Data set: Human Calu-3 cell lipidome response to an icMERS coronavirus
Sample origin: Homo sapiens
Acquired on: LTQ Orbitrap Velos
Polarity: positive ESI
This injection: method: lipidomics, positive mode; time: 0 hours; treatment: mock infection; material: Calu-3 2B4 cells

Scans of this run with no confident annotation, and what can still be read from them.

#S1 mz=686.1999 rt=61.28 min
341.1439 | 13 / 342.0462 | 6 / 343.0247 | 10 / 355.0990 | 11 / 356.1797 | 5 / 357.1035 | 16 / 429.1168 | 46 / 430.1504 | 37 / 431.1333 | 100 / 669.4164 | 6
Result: Reads as siloxane background ion. This scan alone may not settle the call. (p = 0.93)

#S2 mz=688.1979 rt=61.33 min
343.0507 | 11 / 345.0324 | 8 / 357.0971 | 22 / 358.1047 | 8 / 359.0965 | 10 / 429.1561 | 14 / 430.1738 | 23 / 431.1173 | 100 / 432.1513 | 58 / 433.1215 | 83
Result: Formula candidates: C29H39NO16P+ (score 0.11, explains 94%). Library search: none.

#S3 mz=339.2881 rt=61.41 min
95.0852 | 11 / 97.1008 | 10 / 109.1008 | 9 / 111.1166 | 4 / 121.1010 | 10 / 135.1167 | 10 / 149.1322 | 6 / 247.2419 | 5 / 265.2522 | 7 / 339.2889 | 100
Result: Likely formula C21H40O4 ([M+H-H2O]+, ion C21H39O3+). (p = 0.84).
Fragment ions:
339.2889 C21H39O3+ (precursor)
265.2522 C18H33O+ (loss of C3H6O2)
247.2419 C18H31+ (loss of C3H8O3)
149.1322 C11H17+
135.1167 C10H15+
121.1010 C9H13+
111.1166 C8H15+
109.1008 C8H13+
97.1008 C7H13+
95.0852 C7H11+

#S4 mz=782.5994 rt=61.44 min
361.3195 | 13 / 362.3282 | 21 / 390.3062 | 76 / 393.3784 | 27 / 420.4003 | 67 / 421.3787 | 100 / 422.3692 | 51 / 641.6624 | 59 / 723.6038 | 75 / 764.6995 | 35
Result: Best ion formula, uncertain: C45H85NO7P+. This scan alone may not settle the call.

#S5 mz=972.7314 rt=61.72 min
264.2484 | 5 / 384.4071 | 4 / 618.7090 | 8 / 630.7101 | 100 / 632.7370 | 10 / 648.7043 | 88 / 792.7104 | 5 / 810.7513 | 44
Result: The ion is C54H102NO13+. This scan alone may not settle the call.

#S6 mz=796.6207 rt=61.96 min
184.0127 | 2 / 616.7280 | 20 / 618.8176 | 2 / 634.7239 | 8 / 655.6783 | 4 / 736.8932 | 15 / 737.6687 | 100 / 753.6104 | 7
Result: Best ion formula, uncertain: C44H88NNaO7P+. This scan alone may not settle the call. Some main peaks are unassigned, so the spectrum may be mixed.

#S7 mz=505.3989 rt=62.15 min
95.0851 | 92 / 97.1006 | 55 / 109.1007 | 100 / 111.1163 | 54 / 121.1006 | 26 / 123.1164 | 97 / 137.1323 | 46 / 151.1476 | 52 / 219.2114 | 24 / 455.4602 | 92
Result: Best ion formula, uncertain: C30H53N2O4+. This scan alone may not settle the call. (p = 0.80).
Fragment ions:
219.2114 C16H27+
151.1476 C11H19+
137.1323 C10H17+
123.1164 C9H15+
121.1006 C9H13+
111.1163 C8H15+
109.1007 C8H13+
97.1006 C7H13+
95.0851 C7H11+

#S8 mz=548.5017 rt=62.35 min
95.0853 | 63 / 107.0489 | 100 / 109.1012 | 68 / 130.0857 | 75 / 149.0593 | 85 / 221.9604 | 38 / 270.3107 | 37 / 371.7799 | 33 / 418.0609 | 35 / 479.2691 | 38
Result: The ion is C35H66NO3+. Likely class: Fatty Acyls. This scan alone may not settle the call. (p = 0.97).
Fragment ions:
149.0593 C9H9O2+
109.1012 C8H13+
107.0489 C7H7O+
95.0853 C7H11+

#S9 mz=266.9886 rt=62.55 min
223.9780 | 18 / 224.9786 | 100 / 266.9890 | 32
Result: Reads as inorganic or metal-containing ion. (p = 0.80)

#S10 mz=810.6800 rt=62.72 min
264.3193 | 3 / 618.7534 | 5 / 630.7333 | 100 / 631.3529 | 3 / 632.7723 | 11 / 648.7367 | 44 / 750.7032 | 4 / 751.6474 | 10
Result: The ion is C48H92NO8+. This scan alone may not settle the call. Some main peaks are unassigned, so the spectrum may be mixed.

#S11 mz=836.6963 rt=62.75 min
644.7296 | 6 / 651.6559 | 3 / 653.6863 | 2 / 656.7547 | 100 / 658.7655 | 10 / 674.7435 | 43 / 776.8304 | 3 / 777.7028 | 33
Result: The ion is C50H94NO8+. This scan alone may not settle the call. Some main peaks are unassigned, so the spectrum may be mixed.

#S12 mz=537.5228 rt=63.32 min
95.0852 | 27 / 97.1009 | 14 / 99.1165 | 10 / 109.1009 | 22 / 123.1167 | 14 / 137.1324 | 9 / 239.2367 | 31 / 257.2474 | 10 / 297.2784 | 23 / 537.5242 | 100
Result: Best ion formula, uncertain: C35H69O3+. Another ion of the same compound would help confirm this. (p = 0.73).
Fragment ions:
537.5242 C35H69O3+ (precursor)
297.2784 C19H37O2+
257.2474 C16H33O2+
239.2367 C16H31O+
137.1324 C10H17+
123.1167 C9H15+
109.1009 C8H13+
99.1165 C7H15+
97.1009 C7H13+
95.0852 C7H11+

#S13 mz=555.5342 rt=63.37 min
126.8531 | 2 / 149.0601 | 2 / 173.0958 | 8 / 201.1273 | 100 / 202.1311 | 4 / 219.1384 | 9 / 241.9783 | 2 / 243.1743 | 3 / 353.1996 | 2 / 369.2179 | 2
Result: Best ion formula, uncertain: C35H71O4+. This scan alone may not settle the call.

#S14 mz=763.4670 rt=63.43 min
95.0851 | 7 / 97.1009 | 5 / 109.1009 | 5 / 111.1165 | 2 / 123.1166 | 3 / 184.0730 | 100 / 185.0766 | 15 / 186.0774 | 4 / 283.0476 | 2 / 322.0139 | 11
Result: Fragments with one fitting formula: 109.1009 C8H13+, 95.0851 C7H11+. No formula scored well. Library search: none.

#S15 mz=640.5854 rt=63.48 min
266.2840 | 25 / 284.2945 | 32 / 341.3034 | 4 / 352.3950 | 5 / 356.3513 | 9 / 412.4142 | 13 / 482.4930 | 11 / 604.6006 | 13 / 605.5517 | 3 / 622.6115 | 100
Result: The ion is C39H78NO5+. Some main peaks are unassigned, so the spectrum may be mixed.

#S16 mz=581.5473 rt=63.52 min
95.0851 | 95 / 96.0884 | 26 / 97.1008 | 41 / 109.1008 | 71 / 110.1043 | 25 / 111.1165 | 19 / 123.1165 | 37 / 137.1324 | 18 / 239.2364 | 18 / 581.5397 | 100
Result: Fragments with one fitting formula: 137.1324 C10H17+, 123.1165 C9H15+, 111.1165 C8H15+, 109.1008 C8H13+, 97.1008 C7H13+, 95.0851 C7H11+. Formula candidates: C37H73O4+ (score 0.34, explains 63%). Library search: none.

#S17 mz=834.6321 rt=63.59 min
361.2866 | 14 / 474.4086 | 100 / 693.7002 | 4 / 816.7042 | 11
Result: The ion is C49H89NO7P+. Likely class: Glycerophospholipids. This scan alone may not settle the call. (p = 0.91).
Fragment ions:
474.4086 C27H57NO3P+

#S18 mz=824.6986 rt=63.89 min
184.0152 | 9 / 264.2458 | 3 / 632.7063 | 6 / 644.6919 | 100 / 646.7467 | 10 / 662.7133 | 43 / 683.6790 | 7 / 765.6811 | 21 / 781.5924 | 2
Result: Best ion formula, uncertain: C49H94NO8+. This scan alone may not settle the call.

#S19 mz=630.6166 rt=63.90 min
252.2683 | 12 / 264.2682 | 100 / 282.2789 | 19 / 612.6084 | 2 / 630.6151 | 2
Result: Tentatively the lipid Cer 42:2;O2 (C42H81NO3, [M+H-H2O]+). (p = 0.67).
Fragment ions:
630.6151 C42H80NO2+ (precursor)
282.2789 C18H36NO+
264.2682 C18H34N+
252.2683 C17H34N+

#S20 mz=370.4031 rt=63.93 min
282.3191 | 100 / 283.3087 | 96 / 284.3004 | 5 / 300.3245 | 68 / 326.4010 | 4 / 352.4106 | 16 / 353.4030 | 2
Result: The ion is C24H52NO+. This scan alone may not settle the call.

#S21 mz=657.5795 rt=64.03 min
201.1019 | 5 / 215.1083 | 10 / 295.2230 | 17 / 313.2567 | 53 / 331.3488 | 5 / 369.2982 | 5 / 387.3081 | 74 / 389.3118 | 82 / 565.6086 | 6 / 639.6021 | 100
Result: Best ion formula, uncertain: C43H77O4+. Some main peaks are unassigned, so the spectrum may be mixed.

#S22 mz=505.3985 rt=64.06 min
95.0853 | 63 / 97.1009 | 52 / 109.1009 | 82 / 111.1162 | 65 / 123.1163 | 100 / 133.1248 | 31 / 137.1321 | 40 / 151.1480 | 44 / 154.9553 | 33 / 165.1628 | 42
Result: Best ion formula, uncertain: C30H53N2O4+. (p = 0.55).
Fragment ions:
165.1628 C12H21+
151.1480 C11H19+
137.1321 C10H17+
123.1163 C9H15+
111.1162 C8H15+
109.1009 C8H13+
97.1009 C7H13+
95.0853 C7H11+

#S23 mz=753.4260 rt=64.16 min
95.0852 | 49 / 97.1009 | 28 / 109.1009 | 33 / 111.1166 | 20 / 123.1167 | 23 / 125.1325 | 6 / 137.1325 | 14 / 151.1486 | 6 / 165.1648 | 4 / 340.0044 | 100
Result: Fragments with one fitting formula: 151.1486 C11H19+, 137.1325 C10H17+, 125.1325 C9H17+, 123.1167 C9H15+, 111.1166 C8H15+, 109.1009 C8H13+, 97.1009 C7H13+, 95.0852 C7H11+. No formula scored well. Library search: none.

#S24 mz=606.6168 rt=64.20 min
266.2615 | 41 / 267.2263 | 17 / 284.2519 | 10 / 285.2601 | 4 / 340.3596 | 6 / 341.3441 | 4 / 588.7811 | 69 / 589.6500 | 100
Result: The ion is C40H80NO2+. This scan alone may not settle the call. Some main peaks are unassigned, so the spectrum may be mixed.

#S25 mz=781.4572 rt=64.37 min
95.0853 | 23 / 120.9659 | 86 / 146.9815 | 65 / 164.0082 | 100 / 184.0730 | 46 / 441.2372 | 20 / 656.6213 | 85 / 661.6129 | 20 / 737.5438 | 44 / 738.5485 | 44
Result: Fragments with one fitting formula: 95.0853 C7H11+. No formula scored well. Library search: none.

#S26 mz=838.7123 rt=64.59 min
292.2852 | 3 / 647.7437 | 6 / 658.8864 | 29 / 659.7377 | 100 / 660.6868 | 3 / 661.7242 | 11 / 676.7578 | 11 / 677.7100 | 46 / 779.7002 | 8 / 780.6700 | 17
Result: The ion is C50H96NO8+. This scan alone may not settle the call.

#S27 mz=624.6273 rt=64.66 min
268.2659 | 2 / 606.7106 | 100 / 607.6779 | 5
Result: The ion is C40H82NO3+. This scan alone may not settle the call.

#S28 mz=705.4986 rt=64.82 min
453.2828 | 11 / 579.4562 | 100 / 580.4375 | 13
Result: Best ion formula, uncertain: C45H70O4P+. This scan alone may not settle the call. (p = 0.71).
Fragment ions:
579.4562 C42H59O+
Structure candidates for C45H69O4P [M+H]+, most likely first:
0.05 tris(4-nonylphenyl) phosphate, CCCCCCCCCc1ccc(OP(=O)(Oc2ccc(CCCCCCCCC)cc2)Oc2ccc(CCCCCCCCC)cc2)cc1
0.05 tris(2-nonylphenyl) phosphate, CCCCCCCCCc1ccccc1OP(=O)(Oc1ccccc1CCCCCCCCC)Oc1ccccc1CCCCCCCCC
0.90 not listed

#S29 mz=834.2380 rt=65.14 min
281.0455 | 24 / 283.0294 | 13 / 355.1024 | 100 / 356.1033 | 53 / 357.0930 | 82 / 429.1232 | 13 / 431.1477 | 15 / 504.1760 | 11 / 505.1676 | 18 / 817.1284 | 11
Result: Reads as siloxane background ion. This scan alone may not settle the call. (p = 0.93)

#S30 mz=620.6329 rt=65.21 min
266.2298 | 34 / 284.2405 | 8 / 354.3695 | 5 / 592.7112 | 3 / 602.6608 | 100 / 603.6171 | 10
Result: The ion is C41H82NO2+. This scan alone may not settle the call. Some main peaks are unassigned, so the spectrum may be mixed.
